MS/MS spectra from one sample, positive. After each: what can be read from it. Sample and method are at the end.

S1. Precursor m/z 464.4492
m/z 283.2908 (44); m/z 282.2795 (183) (C18H36NO+ (loss of C12H22O)); m/z 265.2742 (287); m/z 264.2692 (999) (C18H34N+); m/z 252.2692 (126) (C17H34N+); m/z 237.2392 (52); m/z 236.2389 (347) (C16H30N+); m/z 224.2396 (55) (C15H30N+); m/z 160.1169 (51); m/z 95.0859 (61) (C7H11+)
Tentatively the lipid Cer 30:1;O2 (C30H59NO3, [M+H-H2O]+). Estimated probability 0.62. Retention 9.7 min.

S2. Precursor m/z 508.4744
m/z 506.3970 (38); m/z 505.3938 (70); m/z 281.2715 (44); m/z 280.2668 (139) (C18H34NO+); m/z 264.2664 (45) (C18H34N+); m/z 263.2569 (248); m/z 262.2543 (999) (C18H32N+); m/z 250.2542 (68) (C17H32N+); m/z 237.2402 (31); m/z 236.2380 (179) (C16H30N+)
Tentatively the lipid Cer 32:2;O2 (C32H61NO3, [M+H]+). Estimated probability 0.60. Retention 9.8 min.

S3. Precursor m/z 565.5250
m/z 339.2557 (210) (C20H35O4+); m/z 309.2818 (261) (C20H37O2+); m/z 267.1568 (148); m/z 265.2534 (308) (C18H33O+); m/z 251.1273 (230); m/z 249.1474 (92); m/z 247.2447 (96) (C18H31+); m/z 207.1365 (999) (C13H19O2+); m/z 207.1007 (268); m/z 165.0910 (210) (C10H13O2+)
Best ion formula, uncertain: C36H69O4+. Class: Fatty Acyls. This scan alone may not settle the call. Estimated probability 0.89. Retention 8.5 min.

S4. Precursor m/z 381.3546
m/z 381.3528 (607) (precursor); m/z 173.1328 (253) (C13H17+); m/z 159.1175 (881) (C12H15+); m/z 157.1024 (293) (C12H13+); m/z 147.1188 (347) (C11H15+); m/z 145.1020 (999) (C11H13+); m/z 133.1019 (398) (C10H13+); m/z 107.0877 (244); m/z 95.0863 (372) (C7H11+); m/z 81.0719 (258) (C6H9+)
C28H45+; most likely C28H48O2 as [M+H-2H2O]+. No structure assigned. Class: Steroids and steroid derivatives. Estimated probability 0.81. Retention 9.0 min.
Structure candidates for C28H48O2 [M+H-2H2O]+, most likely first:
CC(C)C(C)CCC(C)C1CCC2C3C(O)C=C4CC(O)CCC4(C)C3CCC12C, p=0.10
other, p=0.90

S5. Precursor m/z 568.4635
m/z 568.4650 (394) (precursor); m/z 395.3766 (36); m/z 394.3723 (66) (C25H48NO2+ (loss of C8H14O4)); m/z 370.3621 (36); m/z 369.3596 (269); m/z 368.3550 (999) (C23H46NO2+); m/z 312.3011 (74); m/z 311.2973 (244) (C20H39O2+); m/z 123.1181 (157) (C9H15+); m/z 102.0930 (77) (C5H12NO+)
C33H62NO6+; most likely C33H61NO6 as [M+H]+. No structure assigned. Estimated probability 0.88. Retention 8.7 min.
Structure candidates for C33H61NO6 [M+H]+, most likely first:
CCCCCCCCCCCCCCCCCC(=O)OCCN1C(C)(C)CC(OC(=O)CCC(=O)O)CC1(C)C (in silico), p=0.22
other, p=0.78

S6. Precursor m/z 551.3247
m/z 551.3246 (999) (precursor); m/z 549.3115 (20); m/z 530.4445 (14); m/z 496.2629 (16); m/z 495.2621 (37) (C29H36FN2O4+ (loss of C4H8)); m/z 478.2544 (26); m/z 477.2499 (101) (C30H34FO4+ (loss of C3H10N2)); m/z 451.2701 (53) (C29H36FO3+ (loss of C4H8N2O)); m/z 450.2596 (19); m/z 449.2536 (79) (C29H34FO3+ (loss of C4H10N2O))
Best ion formula, uncertain: C33H44FN2O4+. This scan alone may not settle the call. Estimated probability 0.69. Retention 8.5 min.
Structure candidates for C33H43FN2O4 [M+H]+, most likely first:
Cc1nc2c(cc(C3CCC(C)(C)CC3)n2C)c(-c2cc(F)c3c(c2C)CCCO3)c1C(OC(C)(C)C)C(=O)O, p=0.27
other, p=0.73

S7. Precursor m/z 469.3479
m/z 467.2637 (88); m/z 466.5380 (99); m/z 205.0995 (179); m/z 189.0751 (159); m/z 188.0723 (999) (C11H10NO2+); m/z 160.0954 (54); m/z 159.0934 (376) (C10H11N2+); m/z 147.0653 (50); m/z 146.0609 (138) (C9H8NO+); m/z 130.0685 (53)
Tentatively the lipid FA 18:1 amide of tryptophan (C29H44N2O3, [M+H]+). This scan alone may not settle the call. Estimated probability 0.68. Retention 8.3 min.

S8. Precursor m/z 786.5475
m/z 786.5484 (999) (precursor); m/z 679.4619 (36); m/z 621.4215 (35); m/z 563.3817 (47); m/z 505.3373 (51); m/z 447.2933 (55); m/z 389.2524 (58); m/z 184.0757 (31); m/z 175.1338 (38) (C9H19O3+); m/z 117.0921 (47) (C6H13O2+)
Best ion formula, uncertain: C44H78NNaO7P+. This ion alone may not settle the call. Estimated probability 0.72. Retention 9.6 min.

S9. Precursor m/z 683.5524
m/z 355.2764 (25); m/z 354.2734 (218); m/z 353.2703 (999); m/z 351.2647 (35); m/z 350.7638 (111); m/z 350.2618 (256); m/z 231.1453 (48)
Best ion formula, uncertain: C38H76NaO8+. This scan alone may not settle the call. Estimated probability 0.83. Retention 8.0 min.

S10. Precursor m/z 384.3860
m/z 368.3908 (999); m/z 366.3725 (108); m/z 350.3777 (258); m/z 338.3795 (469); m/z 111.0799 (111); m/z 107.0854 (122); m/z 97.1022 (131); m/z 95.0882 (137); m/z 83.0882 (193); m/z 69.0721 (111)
Best ion formula, uncertain: C24H50NO2+. This scan alone may not settle the call. Retention 9.9 min.

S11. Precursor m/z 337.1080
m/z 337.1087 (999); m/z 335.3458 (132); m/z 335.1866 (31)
Best ion formula, uncertain: C18H18NaO5+. This scan alone may not settle the call. Retention 8.0 min.

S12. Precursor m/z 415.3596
m/z 415.3607 (999) (precursor); m/z 397.3476 (132) (C28H45O+ (loss of H2O)); m/z 175.1132 (153) (C12H15O+); m/z 163.1134 (71) (C11H15O+); m/z 161.0986 (73); m/z 157.1013 (110) (C12H13+); m/z 149.1342 (86) (C11H17+); m/z 135.1174 (66) (C10H15+); m/z 133.1018 (67) (C10H13+); m/z 97.1013 (75) (C7H13+)
Best ion formula, uncertain: C28H47O2+. This scan alone may not settle the call. Estimated probability 0.84. Retention 9.2 min.
Structure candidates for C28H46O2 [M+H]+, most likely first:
CC(C)C(C)CCC(C)C1CCC2C3C(C=O)=C4CC(O)CCC4(C)C3CCC12C, p=0.14
CCC(CCCC1CCC2C3C(=O)C=C4CC(O)CCC4(C)C3CCC12C)C(C)C, p=0.07
7-Ketocampesterol, CC(C)C(C)CCC(C)C1CCC2C3C(=O)C=C4CC(O)CCC4(C)C3CCC12C, p=0.06
CC(CCCC(C)(C)C)C1CCC2C3C(=O)C=C4CC(O)CCC4(C)C3CCC12C, p=0.04
other, p=0.69

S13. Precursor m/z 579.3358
m/z 319.0611 (131); m/z 264.0005 (92); m/z 262.9974 (999); m/z 244.9869 (218) (C8H6O7P+); m/z 237.0545 (91); m/z 235.0020 (383); m/z 219.0072 (89); m/z 216.9914 (92) (C7H6O6P+); m/z 180.9912 (497) (C4H6O6P+); m/z 162.9806 (104) (C4H4O5P+)
Best ion formula, uncertain: C28H52O10P+. This scan alone may not settle the call. Estimated probability 0.66. Retention 8.3 min.
Structure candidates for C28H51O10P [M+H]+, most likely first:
CCCCOC(=O)CC(C(=O)OCCCC)P(=O)(OCCCC)C(CC(=O)OCCCC)C(=O)OCCCC (in silico), p=0.11
other, p=0.89

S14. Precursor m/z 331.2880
m/z 313.2755 (563) (C19H37O3+ (loss of H2O)); m/z 257.2502 (238) (C16H33O2+ (loss of C3H6O2)); m/z 239.2396 (329) (C16H31O+ (loss of C3H8O3)); m/z 149.0610 (819); m/z 109.1029 (545) (C8H13+); m/z 95.0875 (999) (C7H11+); m/z 85.1029 (391) (C6H13+); m/z 83.0879 (236); m/z 81.0712 (285) (C6H9+); m/z 71.0877 (226)
Tentatively the lipid MG 16:0 (C19H38O4, [M+H]+). This scan alone may not settle the call. Estimated probability 0.53. Retention 7.9 min.

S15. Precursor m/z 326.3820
m/z 326.3824 (999) (precursor); m/z 187.2265 (23); m/z 186.2239 (238) (C12H28N+ (loss of C10H20)); m/z 184.2084 (22) (C12H26N+ (loss of C10H22))
Tentatively Didecyl-dimethylammonium, CCCCCCCCCC[N+](C)(C)CCCCCCCCCC or a related isomer (C22H48N, [M]+). This scan alone may not settle the call. Estimated probability 0.60. Retention 7.9 min.
Structure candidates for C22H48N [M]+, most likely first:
Didecyl-dimethylammonium, CCCCCCCCCC[N+](C)(C)CCCCCCCCCC, p=0.60
other, p=0.40

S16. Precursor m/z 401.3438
m/z 401.3459 (999) (precursor); m/z 399.3102 (187); m/z 384.3363 (132); m/z 383.3357 (248) (C27H43O+ (loss of H2O)); m/z 365.3242 (185) (C27H41+ (loss of 2 H2O)); m/z 175.1131 (278) (C12H15O+); m/z 159.1173 (98) (C12H15+); m/z 145.1011 (130) (C11H13+); m/z 95.0868 (190) (C7H11+); m/z 81.0703 (112) (C6H9+)
C27H45O2+; most likely C27H44O2 as [M+H]+. No structure assigned. Class: Steroids and steroid derivatives. This scan alone may not settle the call. Estimated probability 0.84. Retention 8.9 min.
Structure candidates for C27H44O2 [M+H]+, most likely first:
7-Oxocholesterol, CC(C)CCCC(C)C1CCC2C3C(=O)C=C4CC(O)CCC4(C)C3CCC12C, p=0.48
CC(C)CCCC(C)C1CCC2C3C(=O)C=C4CCCC(O)C4(C)C3CCC12C, p=0.04
CC(C)CCCC(C)C1CCC2C3CC=C4CC(O)CC(=O)C4(C)C3CCC12C, p=0.03
other, p=0.45

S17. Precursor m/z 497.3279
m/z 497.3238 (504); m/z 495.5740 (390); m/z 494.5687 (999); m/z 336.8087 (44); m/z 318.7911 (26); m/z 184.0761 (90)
The ion is C29H46NaO5+. This ion alone may not settle the call. Some main peaks are unassigned, so the spectrum may be mixed. Retention 9.7 min.

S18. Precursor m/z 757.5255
m/z 757.5264 (999) (precursor); m/z 621.4247 (34); m/z 563.3804 (37); m/z 505.3355 (35); m/z 447.2950 (56); m/z 389.2509 (46); m/z 186.1242 (32) (C11H17NNa+); m/z 184.0739 (112); m/z 175.1348 (38); m/z 117.0918 (29) (C6H13O2+)
Best ion formula, uncertain: C42H75N2NaO6P+. This ion alone may not settle the call. Estimated probability 0.86. Retention 9.4 min.

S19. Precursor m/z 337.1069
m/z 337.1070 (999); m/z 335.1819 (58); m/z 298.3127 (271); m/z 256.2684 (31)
Best ion formula, uncertain: C18H18NaO5+. This scan alone may not settle the call. Retention 9.1 min.

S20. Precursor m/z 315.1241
m/z 313.3657 (27); m/z 313.3297 (79); m/z 312.3644 (23); m/z 312.3257 (50); m/z 150.0637 (114); m/z 149.0604 (999) (C9H9O2+ (loss of C9H10O3)); m/z 106.0364 (28); m/z 105.0346 (370) (C7H5O+)
[M+H]+ of C18H18O5; probably Diethylene glycol dibenzoate, O=C(OCCOCCOC(=O)c1ccccc1)c1ccccc1 or a near isomer. Estimated probability 0.89. Retention 9.1 min.
Structure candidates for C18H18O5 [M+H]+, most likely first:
Diethylene glycol dibenzoate, O=C(OCCOCCOC(=O)c1ccccc1)c1ccccc1, p=0.45
other, p=0.55

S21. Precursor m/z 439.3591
m/z 439.3598 (999) (precursor); m/z 287.2377 (71) (C20H31O+ (loss of C10H16O)); m/z 233.1932 (65) (C16H25O+); m/z 163.1491 (39) (C12H19+); m/z 149.0992 (95); m/z 137.1334 (63) (C10H17+); m/z 135.1181 (48) (C10H15+); m/z 123.1176 (53) (C9H15+); m/z 109.1007 (41) (C8H13+); m/z 95.0876 (41) (C7H11+)
C30H47O2+; most likely C30H46O2 as [M+H]+. No structure assigned. Class: Prenol lipids. This scan alone may not settle the call. Estimated probability 0.79. Retention 9.1 min.
Structure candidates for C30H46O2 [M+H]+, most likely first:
CC1(CO)CCC2(C)CCC3(C)C(=CC(=O)C4C5(C)CC=CC(C)(C)C5CCC43C)C2C1, p=0.05
CC1CCC2(C)CCC3(C)C(=CC(=O)C4C5(C)CCC(=O)C(C)(C)C5CCC43C)C2C1C, p=0.05
Olean-12-ene-3,11-dione, CC1(C)CCC2(C)CCC3(C)C(=CC(=O)C4C5(C)CCC(=O)C(C)(C)C5CCC43C)C2C1, p=0.05
other, p=0.85

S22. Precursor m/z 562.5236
m/z 306.2768 (94) (C20H36NO+); m/z 299.2786 (104); m/z 298.2741 (495) (C18H36NO2+); m/z 282.2791 (105) (C18H36NO+); m/z 281.2700 (180); m/z 280.2645 (999) (C18H34NO+); m/z 265.2546 (99) (C18H33O+); m/z 263.2393 (225) (C18H31O+); m/z 262.2527 (293) (C18H32N+); m/z 252.2722 (90) (C17H34N+)
Best ion formula, uncertain: C36H68NO3+. Estimated probability 0.87. Retention 9.9 min.

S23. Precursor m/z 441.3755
m/z 441.3762 (999) (precursor); m/z 438.3506 (35); m/z 423.3638 (32) (C30H47O+ (loss of H2O)); m/z 287.2386 (101) (C20H31O+ (loss of C10H18O)); m/z 235.1700 (30) (C15H23O2+); m/z 233.1918 (45) (C16H25O+); m/z 189.1664 (31) (C14H21+); m/z 177.1649 (37) (C13H21+); m/z 149.0969 (44) (C10H13O+); m/z 135.1186 (42) (C10H15+)
Likely 11-oxo-alpha-amyrin, CC1CCC2(C)CCC3(C)C(=CC(=O)C4C5(C)CCC(O)C(C)(C)C5CCC43C)C2C1C (C30H48O2, [M+H]+). Class: Prenol lipids. Estimated probability 0.71. Retention 8.9 min.
Structure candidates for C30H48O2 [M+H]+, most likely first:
11-oxo-alpha-amyrin, CC1CCC2(C)CCC3(C)C(=CC(=O)C4C5(C)CCC(O)C(C)(C)C5CCC43C)C2C1C, p=0.71
11-oxo-beta-amyrin, CC1(C)CCC2(C)CCC3(C)C(=CC(=O)C4C5(C)CCC(O)C(C)(C)C5CCC43C)C2C1, p=0.16
other, p=0.13

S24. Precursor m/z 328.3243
m/z 328.3242 (118) (precursor); m/z 326.3803 (141); m/z 311.2993 (668); m/z 310.3138 (999) (C20H40NO+ (loss of H2O)); m/z 149.0601 (236); m/z 109.1032 (153) (C8H13+); m/z 95.0862 (216) (C7H11+); m/z 85.1016 (93) (C6H13+); m/z 71.0862 (91) (C5H11+); m/z 62.0637 (81)
Tentatively NAE 18:0, CCCCCCCCCCCCCCCCCC(=O)NCCO or a related isomer (C20H41NO2, [M+H]+). Estimated probability 0.64. Retention 8.2 min.
Structure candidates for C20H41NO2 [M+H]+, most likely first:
NAE 18:0, CCCCCCCCCCCCCCCCCC(=O)NCCO, p=0.37
other, p=0.63

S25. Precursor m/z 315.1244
m/z 150.0648 (126); m/z 149.0609 (999) (C9H9O2+ (loss of C9H10O3)); m/z 106.0376 (37); m/z 105.0346 (346) (C7H5O+)
[M+H]+ of C18H18O5; probably Diethylene glycol dibenzoate, O=C(OCCOCCOC(=O)c1ccccc1)c1ccccc1 or a near isomer. Estimated probability 0.89. Retention 8.6 min.
Structure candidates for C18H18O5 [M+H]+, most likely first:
Diethylene glycol dibenzoate, O=C(OCCOCCOC(=O)c1ccccc1)c1ccccc1, p=0.45
other, p=0.55

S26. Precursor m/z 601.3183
m/z 601.3181 (999) (precursor); m/z 545.2540 (172) (C24H43NaO10P+ (loss of C4H8)); m/z 528.2483 (49); m/z 527.2438 (178) (C24H41NaO9P+ (loss of C4H10O)); m/z 499.2478 (113); m/z 471.1799 (113) (C20H33NaO9P+ (loss of C8H18O)); m/z 316.1038 (54); m/z 315.0999 (410); m/z 259.0363 (182); m/z 179.0695 (160)
C28H51NaO10P+; most likely C28H51O10P as [M+Na]+. No structure assigned. This scan alone may not settle the call. Estimated probability 0.74. Retention 8.2 min.

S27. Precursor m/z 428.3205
m/z 428.3145 (38) (precursor); m/z 311.2980 (63); m/z 167.0892 (50); m/z 166.0876 (546) (C9H12NO2+); m/z 149.0632 (45); m/z 123.1198 (32); m/z 121.0843 (108); m/z 120.0822 (999) (C8H10N+); m/z 109.1033 (53) (C8H13+); m/z 95.0881 (41)
Tentatively the lipid FA 18:2 amide of phenylalanine (C27H41NO3, [M+H]+). This scan alone may not settle the call. Estimated probability 0.60. Retention 8.1 min.

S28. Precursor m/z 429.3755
m/z 429.3750 (999) (precursor); m/z 412.3676 (68); m/z 411.3652 (252) (C29H47O+ (loss of H2O)); m/z 393.3550 (107) (C29H45+ (loss of 2 H2O)); m/z 175.1122 (153) (C12H15O+); m/z 159.1174 (102) (C12H15+); m/z 157.1020 (73) (C12H13+); m/z 145.1013 (66) (C11H13+); m/z 95.0865 (114) (C7H11+); m/z 81.0713 (66) (C6H9+)
Tentatively CCC(CCC(C)C1CCC2C3C(=O)C=C4CC(O)CCC4(C)C3CCC12C)C(C)C or a related isomer (C29H48O2, [M+H]+). Class: Steroids and steroid derivatives. Estimated probability 0.51. Retention 9.4 min.
Structure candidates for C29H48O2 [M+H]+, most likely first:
CCC(CCC(C)C1CCC2C3C(=O)C=C4CC(O)CCC4(C)C3CCC12C)C(C)C, p=0.35
CCC(CCC(C)C1CCC2C3C(C=O)=C4CC(O)CCC4(C)C3CCC12C)C(C)C, p=0.07
Stigmastane-3,6-dione, CCC(CCC(C)C1CCC2C3CC(=O)C4CC(=O)CCC4(C)C3CCC12C)C(C)C, p=0.05
other, p=0.53

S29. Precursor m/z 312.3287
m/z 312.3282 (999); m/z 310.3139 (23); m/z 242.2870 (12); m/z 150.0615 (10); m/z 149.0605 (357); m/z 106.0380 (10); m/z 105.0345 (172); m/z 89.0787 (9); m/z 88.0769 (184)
Best ion formula, uncertain: C20H42NO+. This scan alone may not settle the call. Retention 8.9 min.

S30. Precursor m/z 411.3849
m/z 395.3667 (137); m/z 213.1643 (102); m/z 199.1494 (138); m/z 161.1333 (101) (C12H17+); m/z 159.1176 (308) (C12H15+); m/z 147.1179 (101) (C11H15+); m/z 110.1058 (119); m/z 109.1023 (999) (C8H13+); m/z 95.0866 (117) (C7H11+); m/z 81.0716 (92) (C6H9+)
C26H51O3+; most likely C26H50O3 as [M+H]+. No structure assigned. This scan alone may not settle the call. Estimated probability 0.84. Retention 9.3 min.

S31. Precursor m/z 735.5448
m/z 572.5257 (426); m/z 555.5198 (318); m/z 554.5187 (999); m/z 536.5080 (201) (C34H66NO3+ (loss of C8H10NO3P)); m/z 300.2933 (278) (C18H38NO2+); m/z 282.2809 (517) (C18H36NO+); m/z 184.0743 (784); m/z 175.1341 (356) (C9H19O3+); m/z 117.0923 (362) (C6H13O2+); m/z 108.0869 (351)
Best ion formula, uncertain: C42H76N2O6P+. Estimated probability 0.76. Retention 9.5 min.

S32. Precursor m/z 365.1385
m/z 365.1380 (999) (precursor); m/z 199.1478 (104); m/z 159.1178 (247) (C12H15+); m/z 147.1162 (118) (C11H15+); m/z 145.1019 (406) (C11H13+); m/z 135.1176 (93) (C10H15+); m/z 133.1017 (153) (C10H13+); m/z 131.0863 (118) (C10H11+); m/z 95.0856 (153) (C7H11+); m/z 81.0714 (115) (C6H9+)
Best ion formula, uncertain: C22H21O5+. Estimated probability 0.64. Retention 8.7 min.

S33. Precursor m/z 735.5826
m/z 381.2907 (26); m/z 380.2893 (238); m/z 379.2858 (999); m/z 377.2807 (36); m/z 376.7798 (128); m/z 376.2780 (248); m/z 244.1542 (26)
Best ion formula, uncertain: C42H80NaO8+. This scan alone may not settle the call. Estimated probability 0.56. Retention 8.1 min.

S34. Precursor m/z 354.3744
m/z 354.3753 (999) (precursor); m/z 214.2162 (22) (C13H28NO+ (loss of C10H20)); m/z 121.1029 (22) (C9H13+); m/z 102.0915 (28) (C5H12NO+); m/z 95.0865 (18) (C7H11+); m/z 88.0788 (22)
Best ion formula, uncertain: C23H48NO+. Estimated probability 0.64. Retention 10.1 min.
Structure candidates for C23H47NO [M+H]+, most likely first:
N-octadecylpentanamide, CCCCCCCCCCCCCCCCCCNC(=O)CCCC, p=0.12
tricosanamide, CCCCCCCCCCCCCCCCCCCCCCC(N)=O, p=0.06
other, p=0.82

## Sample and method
Source: Homo sapiens
Mass spectrometer: maXis
Preparation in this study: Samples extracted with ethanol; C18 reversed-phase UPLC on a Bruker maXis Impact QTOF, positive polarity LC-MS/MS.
Clinical group: healthy late preterm infant
Method: C18 RP-UPLC maXis Impact positive mode
Material: feces
Tags: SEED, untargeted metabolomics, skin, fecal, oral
